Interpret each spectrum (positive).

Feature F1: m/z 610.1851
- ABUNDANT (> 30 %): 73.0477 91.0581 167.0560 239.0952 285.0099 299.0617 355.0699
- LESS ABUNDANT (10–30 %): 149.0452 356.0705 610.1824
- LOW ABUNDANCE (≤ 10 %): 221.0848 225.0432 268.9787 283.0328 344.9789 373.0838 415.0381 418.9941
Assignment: Likely siloxane background ion. RT 17.4 min.

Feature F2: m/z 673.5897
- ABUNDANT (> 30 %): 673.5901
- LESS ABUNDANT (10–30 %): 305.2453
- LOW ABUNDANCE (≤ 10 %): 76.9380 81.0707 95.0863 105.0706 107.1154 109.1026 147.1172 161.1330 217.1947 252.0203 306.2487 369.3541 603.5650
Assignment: Ion C45H78NaO2+, likely [M+Na]+ of C45H78O2; structure open. Likely class: Steroids and steroid derivatives. RT 17.4 min.
Peak assignments: m/z 673.5901 precursor; m/z 305.2453 C18H34NaO2+; m/z 161.1330 C12H17+; m/z 147.1172 C11H15+; m/z 109.1026 C8H13+; m/z 105.0706 C8H9+; m/z 95.0863 C7H11+; m/z 81.0707 C6H9+

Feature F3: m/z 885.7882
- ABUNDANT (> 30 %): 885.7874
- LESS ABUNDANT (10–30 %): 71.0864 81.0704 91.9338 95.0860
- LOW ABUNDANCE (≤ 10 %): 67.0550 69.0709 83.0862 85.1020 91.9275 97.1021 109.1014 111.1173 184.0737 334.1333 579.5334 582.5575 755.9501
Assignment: Ion formula C55H106NaO6+; adduct and structure open. This scan alone may not settle the call. RT 17.4 min.
Peak assignments: m/z 885.7874 precursor; m/z 111.1173 C8H15+; m/z 109.1014 C8H13+; m/z 97.1021 C7H13+; m/z 95.0860 C7H11+; m/z 85.1020 C6H13+; m/z 83.0862 C6H11+; m/z 81.0704 C6H9+; m/z 71.0864 C5H11+; m/z 69.0709 C5H9+; m/z 67.0550 C5H7+

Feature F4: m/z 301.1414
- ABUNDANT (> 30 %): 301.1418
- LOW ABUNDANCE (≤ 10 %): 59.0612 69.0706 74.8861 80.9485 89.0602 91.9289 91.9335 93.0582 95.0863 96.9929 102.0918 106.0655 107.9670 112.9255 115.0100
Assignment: Best ion formula, uncertain: C16H22NaO4+. This scan alone may not settle the call. RT 17.4 min.

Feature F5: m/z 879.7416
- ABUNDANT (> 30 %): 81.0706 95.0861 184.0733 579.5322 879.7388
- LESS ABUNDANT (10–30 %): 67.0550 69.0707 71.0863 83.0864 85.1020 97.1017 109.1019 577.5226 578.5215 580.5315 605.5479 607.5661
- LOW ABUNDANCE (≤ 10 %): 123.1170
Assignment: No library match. No confident formula. By mass alone: 109.1019 C8H13+, 97.1017 C7H13+, 95.0861 C7H11+, 85.1020 C6H13+, 83.0864 C6H11+, 81.0706 C6H9+, 71.0863 C5H11+, 69.0707 C5H9+, 67.0550 C5H7+. RT 17.5 min.

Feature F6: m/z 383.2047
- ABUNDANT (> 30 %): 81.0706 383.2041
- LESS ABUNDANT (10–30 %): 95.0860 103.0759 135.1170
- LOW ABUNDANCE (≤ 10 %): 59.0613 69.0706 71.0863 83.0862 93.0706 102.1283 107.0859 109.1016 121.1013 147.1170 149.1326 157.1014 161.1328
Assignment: [M+Na]+ of C18H32O7, probably Tributyl citrate, CCCCOC(=O)CC(O)(CC(=O)OCCCC)C(=O)OCCCC. RT 17.5 min.
Chance of each structure for C18H32O7 [M+Na]+: Tributyl citrate, CCCCOC(=O)CC(O)(CC(=O)OCCCC)C(=O)OCCCC 0.76; other 0.24
Peak assignments: m/z 383.2041 precursor; m/z 161.1328 C12H17+; m/z 157.1014 C12H13+; m/z 149.1326 C11H17+; m/z 147.1170 C11H15+; m/z 135.1170 C10H15+; m/z 121.1013 C9H13+; m/z 109.1016 C8H13+; m/z 107.0859 C8H11+; m/z 103.0759 C5H11O2+; m/z 95.0860 C7H11+; m/z 93.0706 C7H9+; m/z 83.0862 C6H11+; m/z 81.0706 C6H9+; m/z 71.0863 C5H11+; m/z 69.0706 C5H9+

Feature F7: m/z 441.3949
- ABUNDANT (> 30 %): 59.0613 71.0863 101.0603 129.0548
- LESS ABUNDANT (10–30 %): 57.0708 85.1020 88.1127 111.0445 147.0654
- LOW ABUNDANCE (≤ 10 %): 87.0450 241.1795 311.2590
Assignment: Ion C27H53O4+, likely [M+H]+ of C27H52O4; structure open. RT 17.5 min.
Chance of each structure for C27H52O4 [M+H]+: CCCCCCCCCCCCCOC(=O)CCCCC(=O)OCCCCCCCC (in silico) 0.14; other 0.86
Peak assignments: m/z 311.2590 C19H35O3+; m/z 241.1795 C14H25O3+; m/z 147.0654 C6H11O4+; m/z 129.0548 C6H9O3+; m/z 111.0445 C6H7O2+; m/z 101.0603 C5H9O2+; m/z 85.1020 C6H13+; m/z 71.0863 C5H11+; m/z 57.0708 C4H9+

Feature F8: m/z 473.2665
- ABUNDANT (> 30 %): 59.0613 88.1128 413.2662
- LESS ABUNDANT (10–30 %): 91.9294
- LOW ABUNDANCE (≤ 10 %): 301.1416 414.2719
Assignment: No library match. Candidate ion formulas, none certain: C23H41N2O6S+, score 0.09. By mass alone: 88.1128 C5H14N+, 59.0613 C2H7N2+. RT 17.5 min.

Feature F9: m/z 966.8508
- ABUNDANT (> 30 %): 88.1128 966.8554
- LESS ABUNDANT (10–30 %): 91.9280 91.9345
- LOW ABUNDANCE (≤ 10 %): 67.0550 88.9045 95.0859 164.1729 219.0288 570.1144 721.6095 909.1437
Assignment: Best ion formula, uncertain: C62H112NO6+. RT 17.6 min.
Peak assignments: m/z 966.8554 precursor; m/z 219.0288 C11H7O5+; m/z 95.0859 C7H11+; m/z 67.0550 C5H7+

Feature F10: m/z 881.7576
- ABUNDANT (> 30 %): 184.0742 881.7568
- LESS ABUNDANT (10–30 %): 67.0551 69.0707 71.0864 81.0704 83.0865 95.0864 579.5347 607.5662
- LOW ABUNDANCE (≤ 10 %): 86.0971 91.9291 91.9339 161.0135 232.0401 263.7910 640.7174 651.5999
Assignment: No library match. No confident formula. By mass alone: 95.0864 C7H11+, 86.0971 C5H12N+, 83.0865 C6H11+, 81.0704 C6H9+, 71.0864 C5H11+, 69.0707 C5H9+, 67.0551 C5H7+. RT 17.6 min.

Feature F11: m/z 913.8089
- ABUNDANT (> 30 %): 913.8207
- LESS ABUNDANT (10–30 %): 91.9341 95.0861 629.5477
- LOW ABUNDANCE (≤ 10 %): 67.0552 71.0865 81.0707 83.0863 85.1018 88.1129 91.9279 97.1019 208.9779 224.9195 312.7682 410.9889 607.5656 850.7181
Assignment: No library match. No confident formula. By mass alone: 97.1019 C7H13+, 95.0861 C7H11+, 88.1129 C5H14N+, 85.1018 C6H13+, 83.0863 C6H11+, 81.0707 C6H9+, 71.0865 C5H11+, 67.0552 C5H7+. RT 17.6 min.

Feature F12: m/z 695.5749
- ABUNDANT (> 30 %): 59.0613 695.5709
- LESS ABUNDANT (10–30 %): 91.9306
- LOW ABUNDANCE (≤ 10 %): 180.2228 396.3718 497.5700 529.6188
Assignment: Ion formula C47H76NaO2+; adduct and structure open. Another ion of the same compound would help confirm this. Much of the strong signal is not assigned to this ion. RT 17.7 min.

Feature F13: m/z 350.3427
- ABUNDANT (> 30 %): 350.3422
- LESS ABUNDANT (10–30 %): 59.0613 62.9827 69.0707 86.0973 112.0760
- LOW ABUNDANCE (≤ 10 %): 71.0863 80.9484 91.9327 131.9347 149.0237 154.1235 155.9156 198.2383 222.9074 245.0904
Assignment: Ion C23H44NO+, likely [M+H]+ of C23H43NO; structure open. Likely class: Piperidines. RT 17.7 min.
Peak assignments: m/z 350.3422 precursor; m/z 154.1235 C9H16NO+; m/z 112.0760 C6H10NO+; m/z 86.0973 C5H12N+; m/z 71.0863 C5H11+; m/z 69.0707 C5H9+

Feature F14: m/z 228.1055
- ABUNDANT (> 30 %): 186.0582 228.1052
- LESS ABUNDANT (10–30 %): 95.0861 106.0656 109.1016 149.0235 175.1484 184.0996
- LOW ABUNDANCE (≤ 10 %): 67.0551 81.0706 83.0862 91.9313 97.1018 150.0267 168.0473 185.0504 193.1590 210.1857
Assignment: Best ion formula, uncertain: C11H18NO2S+. The call may need more than this one scan. RT 17.7 min.
Peak assignments: m/z 228.1052 precursor; m/z 186.0582 C8H12NO2S+ (C3H6 lost); m/z 168.0473 C8H10NOS+ (C3H8O lost); m/z 109.1016 C8H13+; m/z 106.0656 C7H8N+; m/z 97.1018 C7H13+; m/z 95.0861 C7H11+; m/z 83.0862 C6H11+; m/z 81.0706 C6H9+; m/z 67.0551 C5H7+

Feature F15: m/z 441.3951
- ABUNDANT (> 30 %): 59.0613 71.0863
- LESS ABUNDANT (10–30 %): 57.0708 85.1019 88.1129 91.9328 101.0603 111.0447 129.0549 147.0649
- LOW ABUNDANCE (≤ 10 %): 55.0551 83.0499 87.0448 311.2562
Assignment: Ion C27H53O4+, likely [M+H]+ of C27H52O4; structure open. Likely class: Fatty Acyls. RT 17.8 min.
Chance of each structure for C27H52O4 [M+H]+: CCCCCCCCCCCCCOC(=O)CCCCC(=O)OCCCCCCCC (in silico) 0.14; other 0.86
Peak assignments: m/z 147.0649 C6H11O4+; m/z 129.0549 C6H9O3+; m/z 111.0447 C6H7O2+; m/z 101.0603 C5H9O2+; m/z 85.1019 C6H13+; m/z 83.0499 C5H7O+; m/z 71.0863 C5H11+; m/z 57.0708 C4H9+; m/z 55.0551 C4H7+

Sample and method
Organism or sample type: Homo sapiens
Instrument: Q-Exactive
Preparation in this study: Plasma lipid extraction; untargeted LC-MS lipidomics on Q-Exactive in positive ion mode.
Material: plasma
Clinical group: early-stage lung cancer
Method: positive mode LC-MS, Q-Exactive
Dataset: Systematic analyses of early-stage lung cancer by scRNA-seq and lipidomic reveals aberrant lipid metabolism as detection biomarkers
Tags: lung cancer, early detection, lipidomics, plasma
